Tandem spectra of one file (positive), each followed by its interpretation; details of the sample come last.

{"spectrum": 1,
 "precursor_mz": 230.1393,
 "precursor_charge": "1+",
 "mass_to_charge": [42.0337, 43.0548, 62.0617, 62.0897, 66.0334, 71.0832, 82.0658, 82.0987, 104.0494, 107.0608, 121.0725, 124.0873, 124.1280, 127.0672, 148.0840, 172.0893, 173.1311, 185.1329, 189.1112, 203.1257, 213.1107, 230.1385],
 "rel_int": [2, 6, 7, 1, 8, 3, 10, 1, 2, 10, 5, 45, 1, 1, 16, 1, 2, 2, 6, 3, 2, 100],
 "assignment": ["C2H4N+", "C3H7+", "", "", "C4H4N+", "", "C5H8N+", "", "C7H6N+", "C6H7N2+", "", "C6H10N3+", "", "", "", "", "", "", "", "", "", "C12H16N5+ (precursor)"]}
ID: Ion formula C12H16N5+; adduct and structure open. Class: Diazines. A better scan would help confirm this. It comes off at 0.2 min.

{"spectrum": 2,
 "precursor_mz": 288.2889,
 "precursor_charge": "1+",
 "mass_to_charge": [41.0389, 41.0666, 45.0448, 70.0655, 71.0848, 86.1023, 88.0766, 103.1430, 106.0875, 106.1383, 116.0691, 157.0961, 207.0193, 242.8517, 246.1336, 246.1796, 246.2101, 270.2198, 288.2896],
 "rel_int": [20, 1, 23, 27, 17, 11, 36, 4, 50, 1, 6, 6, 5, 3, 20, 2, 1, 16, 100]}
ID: Tentative composition C17H38NO2+. It comes off at 0.4 min.

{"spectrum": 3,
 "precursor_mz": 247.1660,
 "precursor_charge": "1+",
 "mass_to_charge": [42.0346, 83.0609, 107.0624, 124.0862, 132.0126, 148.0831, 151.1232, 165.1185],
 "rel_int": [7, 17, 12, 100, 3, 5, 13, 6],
 "assignment": ["C2H4N+", "C4H7N2+", "", "C6H10N3+", "", "", "C9H15N2+ (C3H4N4 lost)", ""]}
ID: Tentative composition C12H19N6+. It comes off at 0.5 min.

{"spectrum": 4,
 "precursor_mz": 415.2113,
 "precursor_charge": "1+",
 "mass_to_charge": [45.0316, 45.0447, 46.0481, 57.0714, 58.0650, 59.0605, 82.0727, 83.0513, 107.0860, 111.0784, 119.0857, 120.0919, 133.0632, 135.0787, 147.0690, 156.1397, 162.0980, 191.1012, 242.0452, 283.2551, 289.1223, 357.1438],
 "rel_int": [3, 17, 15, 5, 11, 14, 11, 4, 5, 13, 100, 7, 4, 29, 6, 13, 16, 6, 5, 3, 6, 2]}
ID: Likely formula C24H30O6 ([M+H]+, ion C24H31O6+). Some main peaks are unassigned, so the spectrum may be mixed. It comes off at 0.7 min.

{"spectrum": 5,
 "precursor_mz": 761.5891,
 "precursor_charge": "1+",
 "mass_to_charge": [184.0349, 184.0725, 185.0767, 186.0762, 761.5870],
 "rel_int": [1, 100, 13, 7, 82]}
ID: Likely the lipid PC 34:1 (C42H82NO8P, [M+H]+). The selected precursor is its M+1 isotope peak. It comes off at 1.3 min.

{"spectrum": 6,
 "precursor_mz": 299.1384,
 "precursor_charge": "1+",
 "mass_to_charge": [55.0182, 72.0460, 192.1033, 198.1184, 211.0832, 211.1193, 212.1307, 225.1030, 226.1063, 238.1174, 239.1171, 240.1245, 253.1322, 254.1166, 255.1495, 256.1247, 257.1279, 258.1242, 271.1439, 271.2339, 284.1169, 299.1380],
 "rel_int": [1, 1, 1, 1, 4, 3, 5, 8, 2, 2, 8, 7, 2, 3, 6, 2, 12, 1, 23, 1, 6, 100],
 "assignment": ["C3H3O+", "", "", "", "", "", "C14H16N2+•", "C14H13N2O+ (C3H6O2 lost)", "", "", "C15H15N2O+ (C2H4O2 lost)", "C15H16N2O+•", "C16H17N2O+ (CH2O2 lost)", "C16H16NO2+ (CH3NO lost)", "C16H19N2O+ (CO2 lost)", "", "C15H17N2O2+ (C2H2O lost)", "", "C16H19N2O2+ (CO lost)", "", "C16H16N2O3+•", "C17H19N2O3+ (precursor)"]}
ID: Likely formula C17H18N2O3 ([M+H]+, ion C17H19N2O3+). A better scan would help confirm this. It comes off at 1.4 min.

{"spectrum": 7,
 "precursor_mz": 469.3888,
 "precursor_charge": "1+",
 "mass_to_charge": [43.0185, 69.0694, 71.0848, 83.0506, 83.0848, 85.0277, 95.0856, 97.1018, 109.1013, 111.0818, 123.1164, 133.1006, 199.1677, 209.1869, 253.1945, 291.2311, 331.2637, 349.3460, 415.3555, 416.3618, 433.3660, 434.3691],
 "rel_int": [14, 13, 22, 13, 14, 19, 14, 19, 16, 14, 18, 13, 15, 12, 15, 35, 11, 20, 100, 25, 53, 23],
 "assignment": ["C2H3O+", "C5H9+", "C5H11+", "", "C6H11+", "C4H5O2+", "C7H11+", "C7H13+", "C8H13+", "", "C9H15+", "C10H13+", "", "", "C19H25+", "", "", "C24H45O+", "C28H47O2+ (3 H2O lost)", "", "C28H49O3+ (2 H2O lost)", ""]}
ID: Tentative composition C28H53O5+. It comes off at 1.4 min.

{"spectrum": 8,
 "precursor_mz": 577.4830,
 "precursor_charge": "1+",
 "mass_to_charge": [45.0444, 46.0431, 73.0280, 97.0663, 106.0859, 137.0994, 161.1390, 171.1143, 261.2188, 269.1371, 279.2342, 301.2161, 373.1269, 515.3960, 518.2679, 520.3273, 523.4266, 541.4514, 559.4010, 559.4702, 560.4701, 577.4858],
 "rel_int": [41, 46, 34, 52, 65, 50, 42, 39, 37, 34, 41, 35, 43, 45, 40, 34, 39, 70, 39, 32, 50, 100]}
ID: Tentative composition C36H65O5+. A better scan would help confirm this. It comes off at 1.5 min.

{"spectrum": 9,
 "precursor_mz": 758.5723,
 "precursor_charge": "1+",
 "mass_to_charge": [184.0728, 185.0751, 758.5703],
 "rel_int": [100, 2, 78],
 "assignment": ["C5H15NO4P+", "", "C42H81NO8P+ (precursor)"]}
ID: Likely the lipid PC 34:2 (C42H80NO8P, [M+H]+). It comes off at 1.6 min.

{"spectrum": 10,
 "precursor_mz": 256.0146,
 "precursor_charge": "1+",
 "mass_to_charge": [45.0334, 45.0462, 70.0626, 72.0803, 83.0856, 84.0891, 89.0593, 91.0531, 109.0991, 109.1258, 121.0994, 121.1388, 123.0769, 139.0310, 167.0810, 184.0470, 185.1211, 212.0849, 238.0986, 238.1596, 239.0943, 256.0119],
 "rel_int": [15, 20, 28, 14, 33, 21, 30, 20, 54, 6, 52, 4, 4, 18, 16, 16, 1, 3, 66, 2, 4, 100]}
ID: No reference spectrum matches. Formula: undetermined. Small ions: 45.0334 C2H5O+. It comes off at 1.6 min.

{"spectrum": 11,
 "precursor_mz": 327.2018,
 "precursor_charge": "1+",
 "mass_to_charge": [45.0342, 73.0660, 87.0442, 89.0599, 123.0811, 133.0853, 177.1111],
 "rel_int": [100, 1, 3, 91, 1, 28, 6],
 "assignment": ["C2H5O+", "", "", "C4H9O2+", "", "C6H13O3+", "C8H17O4+"]}
ID: [M+H]+ of C14H30O8; probably heptaethylene glycol, OCCOCCOCCOCCOCCOCCOCCO or a near isomer. Class: Organooxygen compounds. It comes off at 1.9 min.
Structure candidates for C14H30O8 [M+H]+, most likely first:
  heptaethylene glycol, OCCOCCOCCOCCOCCOCCOCCO: 46%
  not listed: 54%

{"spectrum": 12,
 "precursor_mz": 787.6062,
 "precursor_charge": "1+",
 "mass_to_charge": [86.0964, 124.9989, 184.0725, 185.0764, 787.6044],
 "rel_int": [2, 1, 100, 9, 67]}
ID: Tentative composition C44H85NO8P+. The selected precursor is its M+1 isotope peak. It comes off at 1.9 min.

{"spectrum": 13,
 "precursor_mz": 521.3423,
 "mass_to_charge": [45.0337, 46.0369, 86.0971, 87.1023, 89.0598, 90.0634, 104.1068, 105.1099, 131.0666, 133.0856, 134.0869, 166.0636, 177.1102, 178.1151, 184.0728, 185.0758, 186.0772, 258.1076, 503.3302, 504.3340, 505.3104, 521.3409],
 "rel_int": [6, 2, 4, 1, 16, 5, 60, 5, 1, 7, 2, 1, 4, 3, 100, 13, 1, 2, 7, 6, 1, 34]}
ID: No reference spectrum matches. Formula: undetermined. Small ions: 104.1068 C5H14NO+, 89.0598 C4H9O2+, 45.0337 C2H5O+. It comes off at 2.1 min.

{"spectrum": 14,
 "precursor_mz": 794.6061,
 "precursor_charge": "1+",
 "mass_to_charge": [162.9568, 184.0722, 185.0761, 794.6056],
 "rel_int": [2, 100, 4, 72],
 "assignment": ["", "C5H15NO4P+", "", "C46H85NO7P+ (precursor)"]}
ID: Likely the lipid PC O-38:5 (C46H84NO7P, [M+H]+). It comes off at 2.4 min.

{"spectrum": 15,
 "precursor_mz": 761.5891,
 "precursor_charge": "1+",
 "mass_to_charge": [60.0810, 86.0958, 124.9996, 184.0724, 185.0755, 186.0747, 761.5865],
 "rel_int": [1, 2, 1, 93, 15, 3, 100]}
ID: Likely the lipid PC 34:1 (C42H82NO8P, [M+H]+). The selected precursor is its M+1 isotope peak. It comes off at 2.4 min.

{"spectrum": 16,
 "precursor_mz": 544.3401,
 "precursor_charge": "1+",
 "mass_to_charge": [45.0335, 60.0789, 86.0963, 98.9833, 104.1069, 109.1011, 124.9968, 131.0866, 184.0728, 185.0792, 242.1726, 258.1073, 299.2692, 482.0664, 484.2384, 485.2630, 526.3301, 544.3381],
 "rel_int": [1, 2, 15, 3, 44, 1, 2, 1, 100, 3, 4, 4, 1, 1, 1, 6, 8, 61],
 "assignment": ["", "", "C5H12N+", "", "C5H14NO+", "", "", "", "C5H15NO4P+", "", "", "", "", "", "", "C25H42O7P+ (C3H9N lost)", "C28H49NO6P+ (H2O lost)", "C28H51NO7P+ (precursor)"]}
ID: A weak lead: LPC 20:4, C28H50NO7P, [M+H]+. It comes off at 2.6 min.

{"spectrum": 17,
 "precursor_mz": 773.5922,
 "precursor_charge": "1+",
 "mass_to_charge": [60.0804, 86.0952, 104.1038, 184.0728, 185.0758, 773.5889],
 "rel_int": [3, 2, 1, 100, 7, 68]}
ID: Tentative composition C43H83NO8P+. It comes off at 3.1 min.

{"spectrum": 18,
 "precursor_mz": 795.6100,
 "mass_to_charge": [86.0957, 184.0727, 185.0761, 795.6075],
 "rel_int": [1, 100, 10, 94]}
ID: Likely the lipid PC O-38:5 (C46H84NO7P, [M+H]+). The selected precursor is its M+1 isotope peak. It comes off at 3.5 min.

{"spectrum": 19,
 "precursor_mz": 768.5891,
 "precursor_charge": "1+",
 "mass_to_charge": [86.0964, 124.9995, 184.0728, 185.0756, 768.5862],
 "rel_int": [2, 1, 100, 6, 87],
 "assignment": ["", "", "C5H15NO4P+", "", "C44H83NO7P+ (precursor)"]}
ID: Tentative composition C44H83NO7P+. It comes off at 3.5 min.

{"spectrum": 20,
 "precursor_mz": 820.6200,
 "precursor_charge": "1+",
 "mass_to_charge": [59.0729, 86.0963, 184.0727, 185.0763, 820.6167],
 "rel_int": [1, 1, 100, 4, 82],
 "assignment": ["", "", "C5H15NO4P+", "", "C48H87NO7P+ (precursor)"]}
ID: Likely formula C48H86NO7P ([M+H]+, ion C48H87NO7P+). Class: Glycerophospholipids. It comes off at 3.7 min.

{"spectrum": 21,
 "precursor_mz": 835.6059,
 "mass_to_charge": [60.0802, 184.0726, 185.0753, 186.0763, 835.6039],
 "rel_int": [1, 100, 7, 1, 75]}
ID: Likely the lipid PC 40:6 (C48H84NO8P, [M+H]+). The selected precursor is its M+1 isotope peak. It comes off at 4.0 min.

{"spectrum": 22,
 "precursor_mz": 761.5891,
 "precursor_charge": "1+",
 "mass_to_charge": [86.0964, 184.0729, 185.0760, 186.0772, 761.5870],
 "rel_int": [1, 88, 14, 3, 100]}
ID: Likely the lipid PC 34:1 (C42H82NO8P, [M+H]+). The selected precursor is its M+1 isotope peak. It comes off at 4.4 min.

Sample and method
Organism: Homo sapiens
Instrument: 6545 Q-TOF LC/MS
Study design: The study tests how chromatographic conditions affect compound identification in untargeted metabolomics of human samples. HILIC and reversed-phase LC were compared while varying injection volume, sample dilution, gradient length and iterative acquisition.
Run details: dose: 5 uL injection
Dataset: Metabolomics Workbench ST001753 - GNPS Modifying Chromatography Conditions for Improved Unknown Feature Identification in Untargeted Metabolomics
